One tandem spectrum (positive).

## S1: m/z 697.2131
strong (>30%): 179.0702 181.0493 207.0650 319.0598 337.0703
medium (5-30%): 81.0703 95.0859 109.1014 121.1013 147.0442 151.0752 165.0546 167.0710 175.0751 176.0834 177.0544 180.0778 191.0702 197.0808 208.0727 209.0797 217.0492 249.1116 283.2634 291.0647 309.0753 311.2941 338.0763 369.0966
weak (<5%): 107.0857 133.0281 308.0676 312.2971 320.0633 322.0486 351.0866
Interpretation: Fragments with one fitting formula: 167.0710 C9H11O3+, 109.1014 C8H13+, 95.0859 C7H11+, 81.0703 C6H9+. It comes off at 8.0 min.

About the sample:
Organism or sample type: Euphorbiaceae
Acquired on: Q-Exactive Plus
Preparation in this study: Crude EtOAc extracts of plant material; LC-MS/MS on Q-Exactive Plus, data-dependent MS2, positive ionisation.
Setting: New Caledonia
Extract: ethyl acetate
Material: plant crude extract
Method: Q-Exactive Plus, ddMS2, positive mode
Study: New Caledonian Euphorbiaceae part2
Repository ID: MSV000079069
